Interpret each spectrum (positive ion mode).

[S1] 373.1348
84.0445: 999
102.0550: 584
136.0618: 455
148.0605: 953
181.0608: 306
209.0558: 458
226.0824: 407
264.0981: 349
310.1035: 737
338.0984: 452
Losses from the precursor: H2O + NH3 to 338.0984. Ion C14H21N4O8+, likely [M+H]+ of C14H20N4O8; structure open. Confidence 0.85. Eluted at 1.1 min.
Candidates for C14H20N4O8 [M+H]+, with the chance of each: NC(=O)CC(NC(=O)C1CCC(=O)N1)C(=O)NC(CCC(=O)O)C(=O)O (in silico): 0.16; not listed: 0.84

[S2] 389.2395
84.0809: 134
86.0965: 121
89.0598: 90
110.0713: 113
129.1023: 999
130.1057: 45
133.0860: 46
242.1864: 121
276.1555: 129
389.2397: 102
By mass alone: 89.0598 C4H9O2+, 86.0965 C5H12N+, 84.0809 C5H10N+. Tentative formulas, best first: C17H33N4O6+ (96% of fragment height). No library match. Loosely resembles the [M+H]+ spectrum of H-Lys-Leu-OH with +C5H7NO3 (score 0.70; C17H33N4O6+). Eluted at 1.2 min.

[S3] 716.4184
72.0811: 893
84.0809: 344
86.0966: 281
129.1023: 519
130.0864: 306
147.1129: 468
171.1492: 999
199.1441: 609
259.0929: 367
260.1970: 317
By mass alone: 86.0966 C5H12N+, 84.0809 C5H10N+, 72.0811 C4H10N+. No formula scored well. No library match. Eluted at 3.6 min.

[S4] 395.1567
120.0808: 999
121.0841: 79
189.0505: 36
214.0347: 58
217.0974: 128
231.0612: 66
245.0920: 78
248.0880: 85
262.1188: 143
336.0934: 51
Tentatively Phe-Asn-Asp, NC(=O)CC(NC(=O)C(N)Cc1ccccc1)C(=O)NC(CC(=O)O)C(=O)O or a related isomer (C17H22N4O7, [M+H]+). Likely class: Polypeptides. Confidence 0.52. Eluted at 2.3 min.
Candidates for C17H22N4O7 [M+H]+, with the chance of each: Phe-Asn-Asp, NC(=O)CC(NC(=O)C(N)Cc1ccccc1)C(=O)NC(CC(=O)O)C(=O)O: 0.52; not listed: 0.48

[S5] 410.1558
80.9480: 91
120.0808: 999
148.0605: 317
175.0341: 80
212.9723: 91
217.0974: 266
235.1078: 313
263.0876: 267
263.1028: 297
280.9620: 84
Likely Phe-Asp-Glu, NC(Cc1ccccc1)C(=O)NC(CC(=O)O)C(=O)NC(CCC(=O)O)C(=O)O or a close isomer (C18H23N3O8, [M+H]+). Likely class: Polypeptides. Confidence 0.72. Eluted at 2.8 min.
Candidates for C18H23N3O8 [M+H]+, with the chance of each: Phe-Asp-Glu, NC(Cc1ccccc1)C(=O)NC(CC(=O)O)C(=O)NC(CCC(=O)O)C(=O)O: 0.72; not listed: 0.28

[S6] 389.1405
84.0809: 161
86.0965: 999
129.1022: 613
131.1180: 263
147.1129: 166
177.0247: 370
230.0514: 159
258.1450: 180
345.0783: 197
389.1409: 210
By mass alone: 86.0965 C5H12N+, 84.0809 C5H10N+. No formula scored well. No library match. Eluted at 1.0 min.

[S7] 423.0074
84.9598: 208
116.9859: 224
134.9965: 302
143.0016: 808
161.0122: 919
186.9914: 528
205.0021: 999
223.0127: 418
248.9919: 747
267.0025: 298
Likely metal adduct ion. Confidence 0.62. Eluted at 1.1 min.

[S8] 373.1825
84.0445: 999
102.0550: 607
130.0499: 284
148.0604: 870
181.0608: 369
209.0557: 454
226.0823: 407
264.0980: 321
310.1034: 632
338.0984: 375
By mass alone: 102.0550 C4H8NO2+. No formula scored well. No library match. Eluted at 1.0 min.

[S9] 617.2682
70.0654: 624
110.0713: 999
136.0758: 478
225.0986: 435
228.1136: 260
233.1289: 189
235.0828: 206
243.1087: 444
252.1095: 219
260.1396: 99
By mass alone: 70.0654 C4H8N+. No formula scored well. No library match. Eluted at 1.3 min.

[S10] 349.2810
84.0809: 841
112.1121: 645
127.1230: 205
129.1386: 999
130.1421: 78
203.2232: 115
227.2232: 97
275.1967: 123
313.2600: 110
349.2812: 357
Losses from the precursor: 2 H2O to 313.2600, C6H10O4 to 203.2232. Ion C16H37N4O4+, likely [M+H]+ of C16H36N4O4; structure open. Confidence 0.76. Eluted at 0.8 min.
Candidates for C16H36N4O4 [M+H]+, with the chance of each: COCCOCCCNC(CO)C(=O)NCCCNCCCCN (in silico): 0.11; not listed: 0.89

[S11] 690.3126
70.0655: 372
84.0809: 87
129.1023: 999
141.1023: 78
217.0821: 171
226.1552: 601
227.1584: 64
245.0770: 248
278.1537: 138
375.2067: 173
By mass alone: 84.0809 C5H10N+, 70.0655 C4H8N+. No formula scored well. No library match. Eluted at 3.3 min.

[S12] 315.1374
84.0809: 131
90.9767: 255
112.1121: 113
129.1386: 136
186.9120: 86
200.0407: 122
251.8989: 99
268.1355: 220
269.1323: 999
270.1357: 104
Losses from the precursor: CH2O2 to 269.1323. By mass alone: 129.1386 C7H17N2+, 112.1121 C7H14N+, 84.0809 C5H10N+. Tentative formulas, best first: C14H23N2O4S+ (58% of fragment height). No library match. Eluted at 0.8 min.

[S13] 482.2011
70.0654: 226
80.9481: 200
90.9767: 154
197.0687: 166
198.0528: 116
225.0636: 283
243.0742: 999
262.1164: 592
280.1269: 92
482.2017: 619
Ion C22H29N5NaO6+, likely [M+Na]+ of C22H29N5O6; structure open. Likely class: Carboxylic acids and derivatives. Confidence 0.89. Eluted at 3.5 min.
Candidates for C22H29N5O6 [M+Na]+, with the chance of each: NCCCCC(NC(=O)C1CCC(=O)N1)C(=O)NC(Cc1c[nH]c2ccc(O)cc12)C(=O)O (in silico): 0.22; not listed: 0.78

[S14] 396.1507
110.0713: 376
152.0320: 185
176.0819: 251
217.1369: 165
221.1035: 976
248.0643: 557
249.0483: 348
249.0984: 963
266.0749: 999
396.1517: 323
Ion C16H22N5O7+, likely [M+H]+ of C16H21N5O7; structure open. Likely class: Polypeptides. Confidence 0.85. Eluted at 1.1 min.

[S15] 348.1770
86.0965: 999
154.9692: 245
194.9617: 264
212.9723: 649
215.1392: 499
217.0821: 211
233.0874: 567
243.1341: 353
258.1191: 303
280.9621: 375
By mass alone: 86.0965 C5H12N+. No formula scored well. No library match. Eluted at 1.4 min.

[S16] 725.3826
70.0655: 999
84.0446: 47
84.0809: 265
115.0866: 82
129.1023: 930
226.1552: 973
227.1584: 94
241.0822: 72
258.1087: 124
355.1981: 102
By mass alone: 115.0866 C5H11N2O+, 84.0809 C5H10N+, 70.0655 C4H8N+. No formula scored well. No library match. Eluted at 4.0 min.

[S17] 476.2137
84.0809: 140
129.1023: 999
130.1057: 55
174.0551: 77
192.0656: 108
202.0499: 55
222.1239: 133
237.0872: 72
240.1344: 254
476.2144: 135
Best ion formula, uncertain: C22H30N5O7+. Confidence 0.71. Eluted at 3.6 min.

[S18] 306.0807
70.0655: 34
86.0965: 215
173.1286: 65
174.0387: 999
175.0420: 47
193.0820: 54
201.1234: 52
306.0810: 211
Losses from the precursor: C5H8O4 to 174.0387. Tentatively Guanosine, Nc1nc2c(ncn2C2OC(CO)C(O)C2O)c(=O)[nH]1 or a related isomer (C10H13N5O5, [M+Na]+). Confidence 0.70. Eluted at 1.2 min.
Candidates for C10H13N5O5 [M+Na]+, with the chance of each: Guanosine, Nc1nc2c(ncn2C2OC(CO)C(O)C2O)c(=O)[nH]1: 0.35; not listed: 0.65

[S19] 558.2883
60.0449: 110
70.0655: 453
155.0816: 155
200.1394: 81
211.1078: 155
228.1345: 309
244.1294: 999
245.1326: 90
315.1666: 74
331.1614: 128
By mass alone: 70.0655 C4H8N+, 60.0449 C2H6NO+. No formula scored well. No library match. Eluted at 3.2 min.

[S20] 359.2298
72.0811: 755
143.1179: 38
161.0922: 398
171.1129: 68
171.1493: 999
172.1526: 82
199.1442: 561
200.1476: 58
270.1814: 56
Tentatively CC(NC(=O)C(C)NC(=O)C(NC(=O)C(N)C(C)C)C(C)C)C(=O)O or a related isomer (C16H30N4O5, [M+H]+). Likely class: Polypeptides. Confidence 0.67. Eluted at 2.1 min.
Candidates for C16H30N4O5 [M+H]+, with the chance of each: CC(NC(=O)C(C)NC(=O)C(NC(=O)C(N)C(C)C)C(C)C)C(=O)O: 0.67; not listed: 0.33

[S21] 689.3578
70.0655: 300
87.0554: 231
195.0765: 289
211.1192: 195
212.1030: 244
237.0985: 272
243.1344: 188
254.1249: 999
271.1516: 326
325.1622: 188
By mass alone: 87.0554 C3H7N2O+, 70.0655 C4H8N+. No formula scored well. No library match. Eluted at 3.0 min.

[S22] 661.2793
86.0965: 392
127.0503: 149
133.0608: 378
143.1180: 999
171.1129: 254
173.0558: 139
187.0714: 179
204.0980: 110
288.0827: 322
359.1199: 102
By mass alone: 86.0965 C5H12N+. No formula scored well. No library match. Eluted at 2.3 min.

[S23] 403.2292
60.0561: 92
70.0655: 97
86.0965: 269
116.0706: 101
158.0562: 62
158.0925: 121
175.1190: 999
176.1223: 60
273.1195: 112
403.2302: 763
Tentatively Asp-Ile-Arg, CCC(C)C(NC(=O)C(N)CC(=O)O)C(=O)NC(CCCN=C(N)N)C(=O)O or a related isomer (C16H30N6O6, [M+H]+). Likely class: Polypeptides. Confidence 0.51. Eluted at 1.0 min.

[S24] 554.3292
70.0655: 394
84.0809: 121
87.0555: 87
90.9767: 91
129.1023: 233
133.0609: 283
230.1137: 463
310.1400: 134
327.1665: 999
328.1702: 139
By mass alone: 87.0555 C3H7N2O+, 84.0809 C5H10N+, 70.0655 C4H8N+. No formula scored well. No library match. Eluted at 2.6 min.

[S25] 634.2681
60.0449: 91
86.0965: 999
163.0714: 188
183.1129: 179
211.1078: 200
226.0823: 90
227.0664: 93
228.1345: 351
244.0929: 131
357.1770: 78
By mass alone: 86.0965 C5H12N+, 60.0449 C2H6NO+. No formula scored well. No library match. Eluted at 1.5 min.

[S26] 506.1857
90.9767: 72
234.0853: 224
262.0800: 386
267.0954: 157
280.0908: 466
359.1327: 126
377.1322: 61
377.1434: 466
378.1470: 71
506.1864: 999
Losses from the precursor: C5H7NO3 to 377.1434. No formula scored well. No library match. Eluted at 1.6 min.

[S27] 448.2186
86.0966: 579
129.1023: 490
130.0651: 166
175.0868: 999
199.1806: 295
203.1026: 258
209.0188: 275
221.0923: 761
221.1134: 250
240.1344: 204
By mass alone: 86.0966 C5H12N+. No formula scored well. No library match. Eluted at 4.0 min.

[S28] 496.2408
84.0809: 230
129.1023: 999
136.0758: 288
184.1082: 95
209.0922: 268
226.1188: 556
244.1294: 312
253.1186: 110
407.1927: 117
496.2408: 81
Ion C22H34N5O8+, likely [M+H]+ of C22H33N5O8; structure open. Likely class: Polypeptides. Confidence 0.79. Eluted at 1.3 min.

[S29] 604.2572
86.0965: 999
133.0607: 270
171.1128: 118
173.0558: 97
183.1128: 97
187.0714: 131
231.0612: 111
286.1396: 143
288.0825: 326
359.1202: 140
By mass alone: 86.0965 C5H12N+. No formula scored well. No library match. Eluted at 1.5 min.

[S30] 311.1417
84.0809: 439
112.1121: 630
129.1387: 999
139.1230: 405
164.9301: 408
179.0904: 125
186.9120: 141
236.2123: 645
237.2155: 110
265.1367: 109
Losses from the precursor: CH2O2 to 265.1367. By mass alone: 129.1387 C7H17N2+, 112.1121 C7H14N+, 84.0809 C5H10N+. No formula scored well. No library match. Eluted at 0.8 min.

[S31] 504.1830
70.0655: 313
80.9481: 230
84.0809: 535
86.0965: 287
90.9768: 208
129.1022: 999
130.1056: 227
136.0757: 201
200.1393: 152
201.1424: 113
By mass alone: 86.0965 C5H12N+, 84.0809 C5H10N+, 70.0655 C4H8N+. No formula scored well. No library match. Eluted at 3.5 min.

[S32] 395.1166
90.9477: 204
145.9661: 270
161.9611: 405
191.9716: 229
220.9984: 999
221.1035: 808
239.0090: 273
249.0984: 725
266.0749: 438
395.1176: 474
Losses from the precursor: C5H7NO3 to 266.0749. Ion C14H20N4NaO8+, likely [M+Na]+ of C14H20N4O8; structure open. This ion alone may not settle the call. Confidence 0.81. Eluted at 1.1 min.

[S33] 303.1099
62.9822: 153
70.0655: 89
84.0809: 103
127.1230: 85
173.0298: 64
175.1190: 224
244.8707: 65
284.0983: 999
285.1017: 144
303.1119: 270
By mass alone: 127.1230 C7H15N2+, 84.0809 C5H10N+, 70.0655 C4H8N+. No formula scored well. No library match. Eluted at 0.9 min.

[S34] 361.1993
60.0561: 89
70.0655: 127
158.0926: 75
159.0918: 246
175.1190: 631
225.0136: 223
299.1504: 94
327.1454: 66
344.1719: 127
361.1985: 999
Losses from the precursor: NH3 to 344.1719. Tentatively tryptophylarginine, NC(N)=NCCCC(NC(=O)C(N)Cc1c[nH]c2ccccc12)C(=O)O or a related isomer (C17H24N6O3, [M+H]+). Likely class: Carboxylic acids and derivatives. Confidence 0.51. Eluted at 1.9 min.
Candidates for C17H24N6O3 [M+H]+, with the chance of each: N=C(N)NCCCC(N)C(=O)NC(Cc1c[nH]c2ccccc12)C(=O)O: 0.23; tryptophylarginine, NC(N)=NCCCC(NC(=O)C(N)Cc1c[nH]c2ccccc12)C(=O)O: 0.16; NC(N)=NCCCC(N)C(=O)OC(=O)C(N)Cc1c[nH]c2ccccc12: 0.09; not listed: 0.52

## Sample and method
Sample origin: Viperidae (Kaznakovi's viper)
Instrument: Q Exactive
Treatment: no buffer (standard method)
Material: venom
Project: Testing native proteomics and metal binding on venom
Keywords: Kaznakovi's viper, venom
Accession: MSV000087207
